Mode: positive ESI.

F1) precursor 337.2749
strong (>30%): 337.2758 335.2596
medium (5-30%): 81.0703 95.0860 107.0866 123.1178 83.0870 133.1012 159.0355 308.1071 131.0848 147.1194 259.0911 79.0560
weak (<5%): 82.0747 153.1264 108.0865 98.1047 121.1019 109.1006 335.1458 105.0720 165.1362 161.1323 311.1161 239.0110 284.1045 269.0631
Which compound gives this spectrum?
By mass alone: 161.1323 C12H17+, 133.1012 C10H13+, 131.0848 C10H11+, 109.1006 C8H13+, 95.0860 C7H11+, 81.0703 C6H9+. Observed at 484 s.

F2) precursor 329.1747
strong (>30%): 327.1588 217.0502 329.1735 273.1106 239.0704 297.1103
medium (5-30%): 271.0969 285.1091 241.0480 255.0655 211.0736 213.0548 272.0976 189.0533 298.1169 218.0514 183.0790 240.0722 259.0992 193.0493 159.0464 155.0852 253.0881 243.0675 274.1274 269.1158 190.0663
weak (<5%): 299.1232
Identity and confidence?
Composition C20H25O4+; not identified further. This scan alone may not settle the call. Observed at 454 s.

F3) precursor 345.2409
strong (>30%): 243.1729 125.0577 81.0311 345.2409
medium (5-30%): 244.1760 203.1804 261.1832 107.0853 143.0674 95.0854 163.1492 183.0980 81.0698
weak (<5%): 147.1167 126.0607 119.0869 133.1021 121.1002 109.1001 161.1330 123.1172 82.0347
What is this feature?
C20H34NaO3+; most likely C20H34O3 as [M+Na]+. No structure assigned. (p = 0.85). Observed at 470 s.
Fragment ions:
  81.0311 = C3H6NaO+
  81.0698 = C6H9+
  95.0854 = C7H11+
  107.0853 = C8H11+
  125.0577 = C5H10NaO2+
  143.0674 = C5H12NaO3+
  147.1167 = C11H15+
  243.1729 = C15H24NaO+
  261.1832 = C15H26NaO2+ (loss of C5H8O)
  345.2409 = C20H34NaO3+ (precursor)
Ranked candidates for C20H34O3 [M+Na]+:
  CC(C)CC(=O)OC1CC2(C)OC(C)(C)C1CC1C(C)CCC12, p=11%
  CC1=CCC2(C)CCC(O)(C(C)C)C2C(OC(=O)CC(C)C)C1, p=5%
  CCC(C)C(=O)OC(C)(C)C12CC3CC(C1)C(C(C)(C)O)(C3)C2, p=4%
  something else, p=80%

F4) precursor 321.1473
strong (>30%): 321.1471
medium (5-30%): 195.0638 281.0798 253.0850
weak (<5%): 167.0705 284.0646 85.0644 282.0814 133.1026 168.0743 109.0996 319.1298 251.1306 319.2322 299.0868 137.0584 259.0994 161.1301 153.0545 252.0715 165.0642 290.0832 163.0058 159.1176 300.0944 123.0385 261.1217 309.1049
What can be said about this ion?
Tentative composition C19H22NaO3+. This scan alone may not settle the call. Observed at 484 s.

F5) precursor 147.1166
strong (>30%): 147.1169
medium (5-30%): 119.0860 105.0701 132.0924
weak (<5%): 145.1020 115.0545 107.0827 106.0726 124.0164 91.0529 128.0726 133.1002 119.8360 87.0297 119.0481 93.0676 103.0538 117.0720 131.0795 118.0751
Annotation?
Composition C11H15+; not identified further. This scan alone may not settle the call. (p = 0.98). Observed at 476 s.
Fragment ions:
  103.0538 = C8H7+ (loss of C3H8)
  105.0701 = C8H9+ (loss of C3H6)
  119.0860 = C9H11+ (loss of C2H4)
  132.0924 = C10H12+•
  133.1002 = C10H13+ (loss of CH2)
  147.1169 = C11H15+ (precursor)

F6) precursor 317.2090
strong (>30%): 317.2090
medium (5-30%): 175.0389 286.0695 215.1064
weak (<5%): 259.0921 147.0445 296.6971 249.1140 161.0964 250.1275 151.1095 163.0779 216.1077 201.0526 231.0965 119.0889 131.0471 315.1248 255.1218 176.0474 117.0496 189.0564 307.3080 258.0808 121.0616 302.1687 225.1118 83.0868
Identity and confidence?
Composition C18H30NaO3+; not identified further. Another ion of the same compound would help confirm this. Observed at 451 s.

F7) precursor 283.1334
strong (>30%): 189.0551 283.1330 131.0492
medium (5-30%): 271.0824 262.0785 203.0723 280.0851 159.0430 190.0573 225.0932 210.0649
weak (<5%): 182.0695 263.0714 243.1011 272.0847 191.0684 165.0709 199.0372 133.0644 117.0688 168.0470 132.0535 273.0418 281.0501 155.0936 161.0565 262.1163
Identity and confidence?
Tentative composition C18H19O3+. (p = 0.65). Observed at 465 s.
Fragment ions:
  131.0492 = C9H7O+
  159.0430 = C10H7O2+
  189.0551 = C11H9O3+ (loss of C7H10)
  243.1011 = C15H15O3+ (loss of C3H4)
  283.1330 = C18H19O3+ (precursor)

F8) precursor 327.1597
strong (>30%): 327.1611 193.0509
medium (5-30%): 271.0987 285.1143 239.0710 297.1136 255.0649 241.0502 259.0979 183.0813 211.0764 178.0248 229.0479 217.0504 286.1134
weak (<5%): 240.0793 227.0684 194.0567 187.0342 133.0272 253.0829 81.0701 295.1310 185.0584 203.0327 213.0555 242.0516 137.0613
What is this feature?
Precursor loses C5H8 to 259.0979. By mass alone: 81.0701 C6H9+. Observed at 456 s.

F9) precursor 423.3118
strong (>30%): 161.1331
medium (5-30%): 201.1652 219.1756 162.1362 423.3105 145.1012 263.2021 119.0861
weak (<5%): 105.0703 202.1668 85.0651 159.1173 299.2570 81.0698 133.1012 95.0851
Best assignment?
Tentative composition C25H43O5+. (p = 0.68). Observed at 466 s.
Fragment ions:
  105.0703 = C8H9+
  119.0861 = C9H11+
  145.1012 = C11H13+
  161.1331 = C12H17+
  423.3105 = C25H43O5+ (precursor)

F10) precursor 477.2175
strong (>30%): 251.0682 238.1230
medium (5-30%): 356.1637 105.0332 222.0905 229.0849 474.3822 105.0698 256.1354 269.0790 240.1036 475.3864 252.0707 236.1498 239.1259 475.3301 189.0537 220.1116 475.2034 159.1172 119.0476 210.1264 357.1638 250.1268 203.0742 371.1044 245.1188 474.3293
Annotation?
By mass alone: 159.1172 C12H15+, 105.0698 C8H9+. Observed at 455 s.

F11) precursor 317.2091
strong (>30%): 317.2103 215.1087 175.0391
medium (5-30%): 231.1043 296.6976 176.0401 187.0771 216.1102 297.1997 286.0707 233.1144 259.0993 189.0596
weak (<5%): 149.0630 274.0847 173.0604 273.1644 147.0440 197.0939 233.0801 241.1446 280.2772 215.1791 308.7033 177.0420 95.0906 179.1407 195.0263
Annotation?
Composition C18H30NaO3+; not identified further. Another ion of the same compound would help confirm this. Some main peaks are unassigned, so the spectrum may be mixed. Observed at 452 s.

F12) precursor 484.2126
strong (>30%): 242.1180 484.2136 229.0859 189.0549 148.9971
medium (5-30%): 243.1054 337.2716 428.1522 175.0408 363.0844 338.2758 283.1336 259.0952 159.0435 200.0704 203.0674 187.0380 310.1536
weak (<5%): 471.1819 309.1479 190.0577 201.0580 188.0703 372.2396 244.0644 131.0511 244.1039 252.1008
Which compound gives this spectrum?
Tentative composition C30H30NO5+. This scan alone may not settle the call. (p = 0.83). Observed at 483 s.
Fragment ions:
  159.0435 = C10H7O2+
  187.0380 = C11H7O3+
  188.0703 = C11H10NO2+
  189.0549 = C11H9O3+
  200.0704 = C12H10NO2+
  229.0859 = C14H13O3+
  242.1180 = C15H16NO2+
  259.0952 = C15H15O4+
  283.1336 = C18H19O3+
  309.1479 = C20H21O3+
  484.2136 = C30H30NO5+ (precursor)

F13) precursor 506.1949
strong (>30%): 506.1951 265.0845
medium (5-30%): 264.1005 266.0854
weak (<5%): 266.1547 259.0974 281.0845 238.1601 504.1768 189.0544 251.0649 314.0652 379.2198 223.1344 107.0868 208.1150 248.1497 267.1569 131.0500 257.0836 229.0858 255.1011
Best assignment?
Tentative composition C30H29NNaO5+. (p = 0.62). Observed at 481 s.
Fragment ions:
  189.0544 = C11H9O3+
  259.0974 = C15H15O4+
  266.1547 = C18H20NO+
  506.1951 = C30H29NNaO5+ (precursor)
Ranked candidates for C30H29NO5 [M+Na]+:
  COc1ccc2ccc(=O)oc2c1C=CC1(C)CC(C=C(C)C)c2c(c3ccccc3n(C)c2=O)O1 (in silico), p=14%
  something else, p=86%

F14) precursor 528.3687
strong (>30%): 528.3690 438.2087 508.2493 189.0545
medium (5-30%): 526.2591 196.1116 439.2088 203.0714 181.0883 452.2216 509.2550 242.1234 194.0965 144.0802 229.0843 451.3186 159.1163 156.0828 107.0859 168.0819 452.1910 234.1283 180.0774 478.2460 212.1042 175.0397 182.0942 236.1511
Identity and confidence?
Tentative composition C32H50NO5+. Another ion of the same compound would help confirm this. Observed at 452 s.

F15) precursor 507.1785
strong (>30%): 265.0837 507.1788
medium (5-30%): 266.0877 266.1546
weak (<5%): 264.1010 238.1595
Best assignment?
Tentative composition C30H28NaO6+. (p = 0.86). Observed at 459 s.
Fragment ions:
  265.0837 = C15H14NaO3+
  507.1788 = C30H28NaO6+ (precursor)

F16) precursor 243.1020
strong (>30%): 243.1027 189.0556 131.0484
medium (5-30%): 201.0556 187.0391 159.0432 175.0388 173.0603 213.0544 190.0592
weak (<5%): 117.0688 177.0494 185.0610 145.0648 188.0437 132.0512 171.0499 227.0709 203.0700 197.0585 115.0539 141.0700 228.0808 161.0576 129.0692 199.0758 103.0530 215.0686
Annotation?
Composition C15H15O3+; not identified further. Class: Coumarins and derivatives. Possibly formed in the source. (p = 1.00). Observed at 482 s.
Fragment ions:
  115.0539 = C9H7+
  131.0484 = C9H7O+
  141.0700 = C11H9+
  145.0648 = C10H9O+ (loss of C5H6O2)
  159.0432 = C10H7O2+ (loss of C5H8O)
  173.0603 = C11H9O2+ (loss of C4H6O)
  175.0388 = C10H7O3+ (loss of C5H8)
  187.0391 = C11H7O3+ (loss of C4H8)
  203.0700 = C12H11O3+ (loss of C3H4)
  213.0544 = C13H9O3+ (loss of C2H6)
  227.0709 = C14H11O3+ (loss of CH4)
  243.1027 = C15H15O3+ (precursor)

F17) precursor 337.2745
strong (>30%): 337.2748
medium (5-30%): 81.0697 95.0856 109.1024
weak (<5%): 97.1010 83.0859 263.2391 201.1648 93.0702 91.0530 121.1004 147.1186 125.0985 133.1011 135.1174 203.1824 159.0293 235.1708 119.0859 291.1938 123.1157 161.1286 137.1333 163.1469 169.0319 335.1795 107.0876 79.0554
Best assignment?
Composition C21H37O3+; not identified further. This scan alone may not settle the call. Observed at 478 s.

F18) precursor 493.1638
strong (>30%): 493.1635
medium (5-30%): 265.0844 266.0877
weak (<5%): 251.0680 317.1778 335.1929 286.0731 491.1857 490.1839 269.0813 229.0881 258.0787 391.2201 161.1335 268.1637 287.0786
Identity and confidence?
C29H26NaO6+; most likely C29H26O6 as [M+Na]+. No structure assigned. Class: Coumarins and derivatives. (p = 0.80). Observed at 484 s.
Fragment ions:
  251.0680 = C14H12NaO3+
  265.0844 = C15H14NaO3+
  493.1635 = C29H26NaO6+ (precursor)

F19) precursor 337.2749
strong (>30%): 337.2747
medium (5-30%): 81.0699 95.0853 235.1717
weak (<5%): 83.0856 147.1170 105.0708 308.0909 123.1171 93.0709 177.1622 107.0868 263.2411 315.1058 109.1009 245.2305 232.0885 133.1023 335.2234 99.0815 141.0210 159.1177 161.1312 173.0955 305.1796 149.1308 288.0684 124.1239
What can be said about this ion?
Tentative composition C21H37O3+. Possibly formed in the source. Observed at 479 s.

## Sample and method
Species: Citrus sinensis
Mass spectrometer: maXis 4G
Preparation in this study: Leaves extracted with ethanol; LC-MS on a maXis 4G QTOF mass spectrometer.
Method: maXis 4G LC-MS
Extract: ethanol
Material: leaf
Dataset: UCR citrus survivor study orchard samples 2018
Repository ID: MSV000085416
